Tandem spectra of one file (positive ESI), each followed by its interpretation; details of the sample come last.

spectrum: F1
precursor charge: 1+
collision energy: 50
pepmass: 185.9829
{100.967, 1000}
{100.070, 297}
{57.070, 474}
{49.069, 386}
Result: Likely inorganic or metal-containing ion. This scan alone may not settle the call. The spectrum may be mixed. Retention time: 3 s.

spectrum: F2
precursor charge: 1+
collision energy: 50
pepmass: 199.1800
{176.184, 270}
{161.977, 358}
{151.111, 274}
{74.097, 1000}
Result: Ion C11H23N2O+, likely [M+H]+ of C11H22N2O; structure open. This scan alone may not settle the call. Retention time: 3 s.
Chance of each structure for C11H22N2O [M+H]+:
  3-cyclohexyl-1,1-diethylurea, CCN(CC)C(=O)NC1CCCCC1, p=0.30
  other, p=0.70

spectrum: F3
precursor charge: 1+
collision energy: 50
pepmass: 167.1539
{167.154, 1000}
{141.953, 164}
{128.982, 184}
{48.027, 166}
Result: Best ion formula, uncertain: C10H19N2+. Retention time: 4 s.

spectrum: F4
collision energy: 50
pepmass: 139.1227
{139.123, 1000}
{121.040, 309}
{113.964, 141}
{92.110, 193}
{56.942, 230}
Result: Best ion formula, uncertain: C8H15N2+. The spectrum may be mixed. Retention time: 4 s.

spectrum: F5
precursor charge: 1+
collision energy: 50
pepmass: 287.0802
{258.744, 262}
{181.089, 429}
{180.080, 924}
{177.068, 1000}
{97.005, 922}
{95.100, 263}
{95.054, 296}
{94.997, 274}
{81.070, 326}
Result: Best ion formula, uncertain: C9H21O6P2+. This scan alone may not settle the call. Retention time: 4 s.

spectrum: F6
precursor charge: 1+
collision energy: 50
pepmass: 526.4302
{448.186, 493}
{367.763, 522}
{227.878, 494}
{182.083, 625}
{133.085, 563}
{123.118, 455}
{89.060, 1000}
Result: Best ion formula, uncertain: C27H60NO8+. This scan alone may not settle the call. Some main peaks are unassigned, so the spectrum may be mixed. Retention time: 5 s.

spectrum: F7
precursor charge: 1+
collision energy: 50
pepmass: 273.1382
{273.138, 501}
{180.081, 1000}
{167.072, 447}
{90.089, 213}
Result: Best ion formula, uncertain: C19H17N2+. Retention time: 6 s.

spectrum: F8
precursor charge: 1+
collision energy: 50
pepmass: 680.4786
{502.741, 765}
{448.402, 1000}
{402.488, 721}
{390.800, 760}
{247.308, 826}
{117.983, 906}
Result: Best ion formula, uncertain: C42H67NO4P+. Another ion of the same compound would help confirm this. Retention time: 6 s.

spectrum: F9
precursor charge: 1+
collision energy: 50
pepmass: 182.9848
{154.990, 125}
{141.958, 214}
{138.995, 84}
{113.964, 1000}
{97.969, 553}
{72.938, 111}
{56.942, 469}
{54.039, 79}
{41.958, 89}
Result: Likely inorganic or metal-containing ion. Retention time: 7 s.

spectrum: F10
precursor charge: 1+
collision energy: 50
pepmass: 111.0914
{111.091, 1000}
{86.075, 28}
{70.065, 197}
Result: The ion is C6H11N2+. This scan alone may not settle the call. Retention time: 7 s.

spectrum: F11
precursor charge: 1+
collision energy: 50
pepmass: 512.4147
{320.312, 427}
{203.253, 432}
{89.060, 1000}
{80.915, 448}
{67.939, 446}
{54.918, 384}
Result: Best ion formula, uncertain: C26H58NO8+. Some main peaks are unassigned, so the spectrum may be mixed. Retention time: 7 s.

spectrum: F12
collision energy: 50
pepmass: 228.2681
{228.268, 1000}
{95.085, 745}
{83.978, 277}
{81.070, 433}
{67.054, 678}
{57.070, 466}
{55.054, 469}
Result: Fragments: 57.070 C4H9+, 55.054 C4H7+. The ion is C15H34N+. The spectrum may be mixed. Retention time: 7 s.

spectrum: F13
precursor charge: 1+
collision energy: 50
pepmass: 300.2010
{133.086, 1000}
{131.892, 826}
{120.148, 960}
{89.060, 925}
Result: Assigned ions: 133.086 C6H13O3+, 89.060 C4H9O2+. Best ion formula, uncertain: C12H30NO7+. Retention time: 8 s.
Chance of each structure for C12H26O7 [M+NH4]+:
  Hexaethylene glycol, OCCOCCOCCOCCOCCOCCO, p=0.37
  other, p=0.63

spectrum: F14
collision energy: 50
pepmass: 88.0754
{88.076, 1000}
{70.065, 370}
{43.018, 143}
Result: Main product ions: 70.065 C4H8N+, 43.018 C2H3O+. Ion C4H10NO+, likely [M+H]+ of C4H9NO; structure open. Retention time: 8 s.
Chance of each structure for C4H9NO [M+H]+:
  Dimethylacetamide, CC(=O)N(C)C, p=0.24
  3-aminobutan-2-one, CC(=O)C(C)N, p=0.07
  pyrrolidin-3-ol, OC1CCNC1, p=0.04
  2-(1-Aziridinyl)ethanol, OCCN1CC1, p=0.03
  other, p=0.62

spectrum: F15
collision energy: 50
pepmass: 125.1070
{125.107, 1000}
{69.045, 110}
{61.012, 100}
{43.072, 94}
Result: The ion is C7H13N2+. Retention time: 8 s.

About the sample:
Species: Homo sapiens (uninfected)
MS platform: Thermo Orbitrap Exploris 240
Run details: time: 12 h; health: uninfected; material: red blood cells; dose: 41 µM; chromatography: HILIC; Atlantis Premier BEH Z-HILIC (100 x 2.1mm, 1.7um)
Project: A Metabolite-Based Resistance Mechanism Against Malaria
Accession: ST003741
